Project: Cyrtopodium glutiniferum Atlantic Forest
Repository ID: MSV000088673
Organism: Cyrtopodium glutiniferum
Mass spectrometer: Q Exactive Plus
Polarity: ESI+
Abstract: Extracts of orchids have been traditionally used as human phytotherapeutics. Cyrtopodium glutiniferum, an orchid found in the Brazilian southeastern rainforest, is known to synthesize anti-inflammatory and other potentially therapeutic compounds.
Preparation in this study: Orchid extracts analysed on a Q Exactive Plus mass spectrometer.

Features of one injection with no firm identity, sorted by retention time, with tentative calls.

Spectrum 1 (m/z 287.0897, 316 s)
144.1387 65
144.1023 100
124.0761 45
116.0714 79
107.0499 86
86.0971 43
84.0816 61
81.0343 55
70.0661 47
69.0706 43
By mass alone: 144.1023 C7H14NO2+, 124.0761 C7H10NO+, 116.0714 C5H10NO2+, 107.0499 C7H7O+, 86.0971 C5H12N+, 84.0816 C5H10N+, 81.0343 C5H5O+, 69.0706 C5H9+. Possible markers: 86.0971 (leucine or isoleucine immonium), 84.0816 (lysine or pipecolate immonium). Formula: undetermined. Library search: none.

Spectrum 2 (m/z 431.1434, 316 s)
431.1435 7 precursor
284.1614 33
256.1663 17
255.0296 5
247.1296 13 C10H19N2O5+
185.0927 17 C8H13N2O3+
148.0610 9 C5H10NO4+
143.1184 11 C7H15N2O+
114.0555 7 C5H8NO2+
72.0816 100 C4H10N+
Ion C16H28KN2O9+, likely [M+K]+ of C16H28N2O9; structure open. This ion alone may not settle the call. (p = 0.87)

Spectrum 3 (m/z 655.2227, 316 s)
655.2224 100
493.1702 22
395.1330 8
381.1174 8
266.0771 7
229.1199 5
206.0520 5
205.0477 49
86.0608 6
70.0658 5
Mass differences fit C6H10O5 to 493.1702. By mass alone: 86.0608 C4H8NO+, 70.0658 C4H8N+. Formula: undetermined. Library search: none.

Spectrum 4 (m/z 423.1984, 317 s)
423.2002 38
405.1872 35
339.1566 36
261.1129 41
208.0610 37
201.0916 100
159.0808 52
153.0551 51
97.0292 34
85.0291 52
By mass alone: 153.0551 C8H9O3+, 97.0292 C5H5O2+, 85.0291 C4H5O2+. Formula: undetermined. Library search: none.

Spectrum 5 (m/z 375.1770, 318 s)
190.1081 12 C8H16NO4+
186.0767 16 C8H12NO4+
168.0660 30 C8H10NO3+
144.1023 12 C7H14NO2+
144.0661 17 C6H10NO3+
138.0554 100 C7H8NO2+
126.0555 22 C6H8NO2+
107.0498 16 C7H7O+
96.0452 12 C5H6NO+
84.0452 11 C4H6NO+
Best ion formula, uncertain: C16H27N2O8+. (p = 0.83)

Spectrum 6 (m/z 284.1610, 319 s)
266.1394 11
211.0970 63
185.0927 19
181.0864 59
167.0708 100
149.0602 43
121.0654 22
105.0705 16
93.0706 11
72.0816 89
Ranked ion formulas (unconfirmed): C13H22N3O4+, score 0.73. Top candidate: [M+H]+ of C13H21N3O4. Under C13H22N3O4+: peaks explained: 211.0970 C11H15O4+, 185.0927 C8H13N2O3+, 181.0864 C10H13O3+, 167.0708 C9H11O3+, 149.0602 C9H9O2+, 121.0654 C8H9O+, 105.0705 C8H9+, 93.0706 C7H9+, 72.0816 C4H10N+. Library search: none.

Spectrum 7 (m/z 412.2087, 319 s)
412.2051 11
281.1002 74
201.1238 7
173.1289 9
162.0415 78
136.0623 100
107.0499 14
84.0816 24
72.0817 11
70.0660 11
By mass alone: 173.1289 C8H17N2O2+, 162.0415 C6H4N5O+, 136.0623 C5H6N5+, 107.0499 C7H7O+, 84.0816 C5H10N+. Possible markers: 136.0623 (protonated adenine), 84.0816 (lysine or pipecolate immonium). Formula: undetermined. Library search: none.

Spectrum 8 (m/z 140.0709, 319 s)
140.0709 62 precursor
125.0239 98
113.0603 44 C6H9O2+ loss of HCN
109.0290 37 C6H5O2+ loss of CH5N
98.0971 100
97.0847 75
97.0655 64 C6H9O+ loss of HNCO
95.0862 69
81.0707 59 C6H9+ loss of CHNO2
81.0343 35 C5H5O+ loss of C2H5NO
Ion formula C7H10NO2+; adduct and structure open. (p = 0.99)

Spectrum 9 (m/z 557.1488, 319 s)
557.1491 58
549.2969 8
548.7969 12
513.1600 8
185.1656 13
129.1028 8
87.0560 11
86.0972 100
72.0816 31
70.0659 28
By mass alone: 129.1028 C6H13N2O+, 87.0560 C3H7N2O+, 86.0972 C5H12N+, 72.0816 C4H10N+, 70.0659 C4H8N+. Possible markers: 86.0972 (leucine or isoleucine immonium), 70.0659 (proline immonium). Formula: undetermined. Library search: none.

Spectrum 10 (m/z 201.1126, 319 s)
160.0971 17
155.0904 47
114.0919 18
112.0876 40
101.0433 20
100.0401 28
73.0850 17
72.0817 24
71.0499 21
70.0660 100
By mass alone: 112.0876 C5H10N3+, 71.0499 C4H7O+. Formula: undetermined. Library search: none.

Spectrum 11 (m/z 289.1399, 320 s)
184.0975 32 C9H14NO3+
143.0710 23 C7H11O3+
130.0868 30 C6H12NO2+
130.0504 100 C5H8NO3+
127.0396 35 C6H7O3+
107.0499 35 C7H7O+
102.0556 34 C4H8NO2+
85.0655 32 C5H9O+
84.0452 79 C4H6NO+
72.0816 52 C4H10N+
Ion C12H21N2O6+, likely [M+H]+ of C12H20N2O6; structure open. (p = 0.82)

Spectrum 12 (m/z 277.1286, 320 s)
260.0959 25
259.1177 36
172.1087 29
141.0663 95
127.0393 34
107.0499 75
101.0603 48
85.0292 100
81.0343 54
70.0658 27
Mass differences fit H2O to 259.1177. By mass alone: 172.1087 C7H14N3O2+, 141.0663 C6H9N2O2+, 127.0393 C6H7O3+, 101.0603 C5H9O2+, 85.0292 C4H5O2+, 81.0343 C5H5O+, 70.0658 C4H8N+. Possible markers: 70.0658 (proline immonium). Formula: undetermined. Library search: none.

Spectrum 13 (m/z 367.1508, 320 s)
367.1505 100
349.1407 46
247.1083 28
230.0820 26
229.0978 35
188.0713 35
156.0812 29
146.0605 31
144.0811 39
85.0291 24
Mass differences fit H2O to 349.1407. Ranked ion formulas (unconfirmed): C17H23N2O7+, score 0.96. Top candidate: [M+H]+ of C17H22N2O7. Under C17H23N2O7+: fragment formulas: 349.1407 C17H21N2O6+, 247.1083 C13H15N2O3+, 230.0820 C13H12NO3+, 229.0978 C13H13N2O2+, 188.0713 C11H10NO2+, 156.0812 C11H10N+, 146.0605 C9H8NO+, 144.0811 C10H10N+, 85.0291 C4H5O2+. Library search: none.

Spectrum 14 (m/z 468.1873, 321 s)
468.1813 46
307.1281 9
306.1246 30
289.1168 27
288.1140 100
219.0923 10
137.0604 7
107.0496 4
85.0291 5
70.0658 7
By mass alone: 137.0604 C8H9O2+, 85.0291 C4H5O2+, 70.0658 C4H8N+. Formula: undetermined. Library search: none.

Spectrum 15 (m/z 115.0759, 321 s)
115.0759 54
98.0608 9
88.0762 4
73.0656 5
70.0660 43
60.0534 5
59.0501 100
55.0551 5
By mass alone: 73.0656 C4H9O+. Formula: undetermined. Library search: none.

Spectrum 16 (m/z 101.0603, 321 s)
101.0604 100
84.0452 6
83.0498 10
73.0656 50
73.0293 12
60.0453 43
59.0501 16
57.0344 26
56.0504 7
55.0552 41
Mass differences fit CO to 73.0656, C2H4 to 73.0293, C2H2O to 59.0501, CH2O2 to 55.0552. By mass alone: 83.0498 C5H7O+, 73.0656 C4H9O+. Formula: undetermined. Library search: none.

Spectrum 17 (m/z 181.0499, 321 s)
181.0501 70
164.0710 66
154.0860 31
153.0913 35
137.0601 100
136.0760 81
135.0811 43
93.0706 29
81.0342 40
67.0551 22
Best ion formula, uncertain: C9H9O4+.

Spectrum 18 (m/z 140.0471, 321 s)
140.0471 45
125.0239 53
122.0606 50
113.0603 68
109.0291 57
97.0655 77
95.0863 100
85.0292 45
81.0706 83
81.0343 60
By mass alone: 125.0239 C6H5O3+, 109.0291 C6H5O2+, 85.0292 C4H5O2+, 81.0343 C5H5O+. Formula: undetermined. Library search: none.

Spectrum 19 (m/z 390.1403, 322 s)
355.1874 41
230.1394 37 C11H20NO4+
228.1236 29 C11H18NO4+
187.0607 49 C8H11O5+
149.0239 100 C8H5O3+
142.0867 32
127.0396 40 C6H7O3+
124.0762 65
85.0292 34 C4H5O2+
81.0343 32 C5H5O+
Best ion formula, uncertain: C16H24NO10+. (p = 0.81)

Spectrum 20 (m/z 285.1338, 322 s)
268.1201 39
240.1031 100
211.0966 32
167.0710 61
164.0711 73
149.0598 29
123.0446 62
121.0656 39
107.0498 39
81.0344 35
By mass alone: 123.0446 C7H7O2+, 121.0656 C8H9O+, 107.0498 C7H7O+, 81.0344 C5H5O+. Formula: undetermined. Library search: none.

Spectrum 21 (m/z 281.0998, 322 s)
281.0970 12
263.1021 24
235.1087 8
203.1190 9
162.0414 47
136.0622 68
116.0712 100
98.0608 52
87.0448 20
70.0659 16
Ranked ion formulas (unconfirmed): C10H13N6O4+, score 0.67. Top candidate: [M+H]+ of C10H12N6O4. Under C10H13N6O4+: main product ions: 162.0414 C6H4N5O+, 116.0712 C5H10NO2+, 98.0608 C5H8NO+, 87.0448 C4H7O2+, 70.0659 C4H8N+. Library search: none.

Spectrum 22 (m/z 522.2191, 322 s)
325.1131 19
164.0792 10
163.0757 78 C10H11O2+
163.0605 57 C6H11O5+
145.0500 26 C6H9O4+
131.0496 100 C9H7O+
127.0395 24 C6H7O3+
103.0548 15 C8H7+
97.0291 10 C5H5O2+
85.0292 61 C4H5O2+
[M+NH4]+ of C22H32O13; a weak lead is COc1cc(C=CCO)ccc1OC1OC(COC2OC(CO)C(O)C(O)C2O)C(O)C(O)C1O or something close to it. (p = 0.52)

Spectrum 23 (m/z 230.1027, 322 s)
213.0920 40
212.1187 100
212.0924 52 C10H14NO4+ loss of H2O
184.0979 40 C9H14NO3+ loss of CH2O2
116.0712 29 C5H10NO2+
86.0972 28 C5H12N+
81.0343 29 C5H5O+
72.0815 25 C4H10N+
70.0660 27 C4H8N+
69.0344 34 C4H5O+
Ion formula C10H16NO5+; adduct and structure open. This scan alone may not settle the call. (p = 0.97)

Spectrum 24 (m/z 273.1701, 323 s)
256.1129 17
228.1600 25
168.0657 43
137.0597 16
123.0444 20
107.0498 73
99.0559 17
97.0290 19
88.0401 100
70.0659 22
By mass alone: 99.0559 C4H7N2O+, 97.0290 C5H5O2+, 70.0659 C4H8N+. Possible markers: 70.0659 (proline immonium). Formula: undetermined. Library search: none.

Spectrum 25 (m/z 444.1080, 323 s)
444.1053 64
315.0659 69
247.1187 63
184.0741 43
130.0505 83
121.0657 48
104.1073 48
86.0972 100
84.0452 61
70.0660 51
Mass differences fit C5H7NO3 to 315.0659. Ranked ion formulas (unconfirmed): C17H22N3O9S+, score 0.84. Top candidate: [M+H]+ of C17H21N3O9S. Under C17H22N3O9S+: main product ions: 315.0659 C12H15N2O6S+, 247.1187 C11H19O6+, 130.0505 C5H8NO3+, 121.0657 C8H9O+, 104.1073 C5H14NO+, 86.0972 C5H12N+, 84.0452 C4H6NO+, 70.0660 C4H8N+. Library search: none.

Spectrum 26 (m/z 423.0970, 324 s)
423.0973 100 precursor
343.1308 15 C13H24N2NaO5S+ loss of HPO3
326.1241 5
325.1203 24 C13H22N2NaO4S+ loss of H3PO4
303.1382 11
269.0575 14 C9H14N2NaO4S+
213.0674 10
159.0592 11 C6H11N2OS+
142.0866 6 C7H12NO2+
99.0561 5 C4H7N2O+
[M+Na]+ of C13H25N2O8PS, probably S-acetylphosphopantotheine, CC(=O)SCCNC(=O)CCNC(=O)C(O)C(C)(C)COP(=O)(O)O. (p = 0.71).
Candidates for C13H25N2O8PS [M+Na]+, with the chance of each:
- S-acetylphosphopantotheine, CC(=O)SCCNC(=O)CCNC(=O)C(O)C(C)(C)COP(=O)(O)O: 0.71
- none of these: 0.29

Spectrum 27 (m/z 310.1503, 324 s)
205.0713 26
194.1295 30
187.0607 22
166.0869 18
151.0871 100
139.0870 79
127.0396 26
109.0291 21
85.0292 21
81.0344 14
Ion formula C12H24NO8+; adduct and structure open. This scan alone may not settle the call. Some main peaks are unassigned, so the spectrum may be mixed.

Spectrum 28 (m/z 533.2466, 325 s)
533.2484 21 precursor
516.2372 5
515.2380 19 C22H35N4O10+ loss of H2O
487.2416 12 C21H35N4O9+ loss of CH2O2
189.1240 39 C8H17N2O3+
143.1184 5 C7H15N2O+
127.0952 9
126.0919 100 C7H12NO+
84.0816 67 C5H10N+
72.0818 6 C4H10N+
Ion C22H37N4O11+, likely [M+H]+ of C22H36N4O11; structure open. (p = 0.88)

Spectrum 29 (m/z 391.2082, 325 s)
391.2086 6 precursor
355.1874 11 C17H27N2O6+ loss of 2 H2O
307.1661 6 C16H23N2O4+ loss of CH8O4
230.1394 11 C11H20NO4+
149.0238 35 C8H5O3+
108.0531 59
107.0498 100 C7H7O+
85.0292 7 C4H5O2+
71.0864 6 C5H11+
70.0660 7 C4H8N+
Best ion formula, uncertain: C17H31N2O8+. This spectrum alone may not be enough to confirm it. (p = 0.75)

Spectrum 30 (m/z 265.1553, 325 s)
247.1343 75
237.1604 69 C13H21N2O2+ loss of CO
203.1070 65 C13H15O2+ loss of CH6N2O
175.0758 90 C11H11O2+ loss of C3H10N2O
159.0810 62 C11H11O+
135.0809 99 C9H11O+
121.0655 64 C8H9O+
120.0814 88 C8H10N+
119.0861 100 C9H11+
105.0706 89 C8H9+
Ion C14H21N2O3+, likely [M+H]+ of C14H20N2O3; structure open. This scan alone may not settle the call. (p = 0.78).
Candidates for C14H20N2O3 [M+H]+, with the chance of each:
- CC(C)C(N)C(=O)OC(=O)C(N)Cc1ccccc1: 0.06
- CC(C)C(NC(=O)CNCc1ccccc1)C(=O)O: 0.05
- Phenylalanylvaline, CC(C)C(NC(=O)C(N)Cc1ccccc1)C(=O)O: 0.04
- none of these: 0.85
